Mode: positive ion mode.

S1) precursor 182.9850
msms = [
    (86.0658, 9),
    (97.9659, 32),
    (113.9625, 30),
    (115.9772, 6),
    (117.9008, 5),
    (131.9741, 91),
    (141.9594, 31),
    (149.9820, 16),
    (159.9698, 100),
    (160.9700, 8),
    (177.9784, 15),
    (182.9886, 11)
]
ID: Likely inorganic or metal-containing ion. It comes off at 12.8 min.

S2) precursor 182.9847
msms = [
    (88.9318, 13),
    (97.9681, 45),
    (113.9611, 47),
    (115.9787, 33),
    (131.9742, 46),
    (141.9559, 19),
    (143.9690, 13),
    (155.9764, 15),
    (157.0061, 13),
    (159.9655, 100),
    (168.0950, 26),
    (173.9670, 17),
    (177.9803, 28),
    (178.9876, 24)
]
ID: Likely inorganic or metal-containing ion. It comes off at 13.0 min.

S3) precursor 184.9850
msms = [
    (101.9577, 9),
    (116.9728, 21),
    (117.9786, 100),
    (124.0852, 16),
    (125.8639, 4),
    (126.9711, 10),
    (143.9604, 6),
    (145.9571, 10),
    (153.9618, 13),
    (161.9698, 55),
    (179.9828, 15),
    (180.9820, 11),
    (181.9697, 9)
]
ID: Likely inorganic or metal-containing ion. It comes off at 12.6 min.

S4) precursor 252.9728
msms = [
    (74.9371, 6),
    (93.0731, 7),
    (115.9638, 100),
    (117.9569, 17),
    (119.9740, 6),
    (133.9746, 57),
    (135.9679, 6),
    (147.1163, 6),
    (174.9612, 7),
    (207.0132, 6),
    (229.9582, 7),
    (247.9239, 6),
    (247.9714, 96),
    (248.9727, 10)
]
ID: Likely inorganic or metal-containing ion. It comes off at 12.7 min.

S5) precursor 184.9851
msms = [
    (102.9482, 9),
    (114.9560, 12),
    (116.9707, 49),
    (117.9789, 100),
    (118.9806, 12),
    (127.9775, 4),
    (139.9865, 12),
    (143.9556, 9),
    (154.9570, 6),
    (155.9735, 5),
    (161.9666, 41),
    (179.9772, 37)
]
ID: Likely inorganic or metal-containing ion. It comes off at 12.7 min.

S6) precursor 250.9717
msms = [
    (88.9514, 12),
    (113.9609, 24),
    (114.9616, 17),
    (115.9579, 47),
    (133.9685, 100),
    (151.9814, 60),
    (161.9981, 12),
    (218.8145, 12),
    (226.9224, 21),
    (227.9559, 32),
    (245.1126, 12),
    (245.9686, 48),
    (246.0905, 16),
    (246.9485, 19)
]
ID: Likely inorganic or metal-containing ion. It comes off at 12.9 min.

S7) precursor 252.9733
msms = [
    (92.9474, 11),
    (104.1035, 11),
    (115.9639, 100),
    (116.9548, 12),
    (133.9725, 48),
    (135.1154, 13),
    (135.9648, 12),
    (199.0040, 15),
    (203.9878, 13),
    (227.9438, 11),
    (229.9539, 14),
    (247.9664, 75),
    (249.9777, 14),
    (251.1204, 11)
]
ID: Likely inorganic or metal-containing ion. It comes off at 12.6 min.

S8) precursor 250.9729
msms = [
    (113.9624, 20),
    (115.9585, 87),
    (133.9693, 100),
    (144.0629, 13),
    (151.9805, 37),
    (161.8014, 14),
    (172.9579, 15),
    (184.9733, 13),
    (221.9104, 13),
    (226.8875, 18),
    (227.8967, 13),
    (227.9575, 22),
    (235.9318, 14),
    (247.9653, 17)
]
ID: Likely inorganic or metal-containing ion. It comes off at 12.9 min.

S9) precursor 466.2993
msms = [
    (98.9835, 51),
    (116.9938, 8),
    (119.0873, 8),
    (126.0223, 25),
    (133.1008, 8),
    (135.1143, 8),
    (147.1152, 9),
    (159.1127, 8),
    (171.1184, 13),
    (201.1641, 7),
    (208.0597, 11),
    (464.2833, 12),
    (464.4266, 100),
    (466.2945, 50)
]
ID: Best ion formula, uncertain: C26H44NO4S+. Much of the strong signal is not assigned to this ion. It comes off at 12.0 min.

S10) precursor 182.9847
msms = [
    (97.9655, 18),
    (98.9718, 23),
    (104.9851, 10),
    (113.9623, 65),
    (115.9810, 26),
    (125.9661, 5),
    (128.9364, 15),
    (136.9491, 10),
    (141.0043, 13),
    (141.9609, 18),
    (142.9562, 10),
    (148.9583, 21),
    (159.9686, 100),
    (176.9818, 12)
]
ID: Likely inorganic or metal-containing ion. It comes off at 12.8 min.

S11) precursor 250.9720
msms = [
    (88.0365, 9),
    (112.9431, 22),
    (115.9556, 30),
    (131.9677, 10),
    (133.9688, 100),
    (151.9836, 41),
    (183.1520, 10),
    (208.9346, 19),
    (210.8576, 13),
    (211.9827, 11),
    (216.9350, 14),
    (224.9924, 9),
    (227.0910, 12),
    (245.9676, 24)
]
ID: Likely inorganic or metal-containing ion. It comes off at 12.9 min.

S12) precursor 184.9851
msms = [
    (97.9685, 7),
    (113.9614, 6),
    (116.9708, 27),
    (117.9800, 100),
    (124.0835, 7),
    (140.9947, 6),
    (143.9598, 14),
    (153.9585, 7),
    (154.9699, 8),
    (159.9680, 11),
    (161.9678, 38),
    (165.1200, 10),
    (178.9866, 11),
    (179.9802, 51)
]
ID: Likely inorganic or metal-containing ion. It comes off at 12.6 min.

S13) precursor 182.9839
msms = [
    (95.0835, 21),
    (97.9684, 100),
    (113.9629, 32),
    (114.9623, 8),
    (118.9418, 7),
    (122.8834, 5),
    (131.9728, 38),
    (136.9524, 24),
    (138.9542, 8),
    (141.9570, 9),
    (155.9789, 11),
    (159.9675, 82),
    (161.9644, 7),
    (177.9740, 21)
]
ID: Likely inorganic or metal-containing ion. It comes off at 12.8 min.

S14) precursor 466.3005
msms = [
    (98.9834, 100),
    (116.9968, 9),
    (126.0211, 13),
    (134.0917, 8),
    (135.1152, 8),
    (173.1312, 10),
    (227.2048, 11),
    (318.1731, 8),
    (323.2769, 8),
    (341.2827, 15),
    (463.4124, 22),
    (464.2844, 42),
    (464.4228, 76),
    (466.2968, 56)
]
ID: Fragments with one fitting formula: 173.1312 C13H17+. It comes off at 12.0 min.

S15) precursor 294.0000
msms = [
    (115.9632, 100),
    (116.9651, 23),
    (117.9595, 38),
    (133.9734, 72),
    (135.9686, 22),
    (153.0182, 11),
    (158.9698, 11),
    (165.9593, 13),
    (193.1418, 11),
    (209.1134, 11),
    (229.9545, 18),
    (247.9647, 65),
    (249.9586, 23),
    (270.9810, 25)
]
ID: Likely inorganic or metal-containing ion. It comes off at 12.6 min.

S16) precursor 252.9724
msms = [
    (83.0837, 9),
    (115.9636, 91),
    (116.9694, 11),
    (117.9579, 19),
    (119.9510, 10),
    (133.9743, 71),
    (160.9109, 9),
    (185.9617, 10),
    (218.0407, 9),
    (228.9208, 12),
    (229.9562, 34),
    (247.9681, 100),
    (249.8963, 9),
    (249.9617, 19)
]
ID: Likely inorganic or metal-containing ion. It comes off at 12.6 min.

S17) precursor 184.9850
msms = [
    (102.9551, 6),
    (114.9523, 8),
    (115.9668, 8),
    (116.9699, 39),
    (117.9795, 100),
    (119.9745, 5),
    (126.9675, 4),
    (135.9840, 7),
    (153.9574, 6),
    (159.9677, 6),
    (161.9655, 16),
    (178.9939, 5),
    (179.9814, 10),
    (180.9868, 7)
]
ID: Likely inorganic or metal-containing ion. It comes off at 12.6 min.

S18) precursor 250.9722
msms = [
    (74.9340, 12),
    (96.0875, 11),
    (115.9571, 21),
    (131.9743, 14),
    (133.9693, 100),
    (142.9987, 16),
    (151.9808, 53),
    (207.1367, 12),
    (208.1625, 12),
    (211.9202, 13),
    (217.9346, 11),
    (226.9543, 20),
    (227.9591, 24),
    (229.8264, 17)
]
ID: Likely inorganic or metal-containing ion. It comes off at 12.8 min.

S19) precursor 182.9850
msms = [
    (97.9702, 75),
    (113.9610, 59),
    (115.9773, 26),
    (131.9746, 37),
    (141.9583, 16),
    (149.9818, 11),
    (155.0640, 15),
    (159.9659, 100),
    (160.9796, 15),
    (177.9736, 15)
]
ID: Likely inorganic or metal-containing ion. It comes off at 12.8 min.

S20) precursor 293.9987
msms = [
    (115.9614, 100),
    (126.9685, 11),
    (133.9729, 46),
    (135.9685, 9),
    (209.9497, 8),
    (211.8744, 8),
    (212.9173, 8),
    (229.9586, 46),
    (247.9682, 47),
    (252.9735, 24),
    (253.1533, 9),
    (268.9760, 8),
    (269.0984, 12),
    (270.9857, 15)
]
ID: Likely inorganic or metal-containing ion. It comes off at 12.6 min.

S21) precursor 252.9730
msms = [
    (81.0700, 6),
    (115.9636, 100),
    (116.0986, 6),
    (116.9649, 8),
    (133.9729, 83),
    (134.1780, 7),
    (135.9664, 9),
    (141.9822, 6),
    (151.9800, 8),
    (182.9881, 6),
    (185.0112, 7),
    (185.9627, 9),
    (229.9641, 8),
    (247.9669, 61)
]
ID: Likely inorganic or metal-containing ion. It comes off at 12.6 min.

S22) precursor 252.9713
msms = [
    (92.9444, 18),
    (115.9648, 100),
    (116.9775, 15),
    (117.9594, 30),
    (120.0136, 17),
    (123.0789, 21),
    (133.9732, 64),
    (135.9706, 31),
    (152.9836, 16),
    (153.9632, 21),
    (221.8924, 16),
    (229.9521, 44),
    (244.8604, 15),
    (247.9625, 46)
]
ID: Likely inorganic or metal-containing ion. It comes off at 12.6 min.

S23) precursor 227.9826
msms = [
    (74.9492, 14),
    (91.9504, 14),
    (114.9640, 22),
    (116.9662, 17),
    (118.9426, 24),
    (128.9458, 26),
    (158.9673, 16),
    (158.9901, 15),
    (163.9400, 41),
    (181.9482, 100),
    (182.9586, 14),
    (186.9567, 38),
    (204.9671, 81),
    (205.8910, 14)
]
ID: Likely inorganic or metal-containing ion. It comes off at 13.0 min.

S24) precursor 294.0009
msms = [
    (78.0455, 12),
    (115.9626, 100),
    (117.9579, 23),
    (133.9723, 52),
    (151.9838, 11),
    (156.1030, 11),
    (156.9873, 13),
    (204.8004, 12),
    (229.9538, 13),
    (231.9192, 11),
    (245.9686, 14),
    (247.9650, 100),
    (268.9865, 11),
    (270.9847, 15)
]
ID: Likely inorganic or metal-containing ion. It comes off at 12.6 min.

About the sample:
Organism: Homo sapiens
Acquired on: maXis
Extract: 90% ethanol
Material: feces (swab extract)
Title: AMG 500 09202016
Tags: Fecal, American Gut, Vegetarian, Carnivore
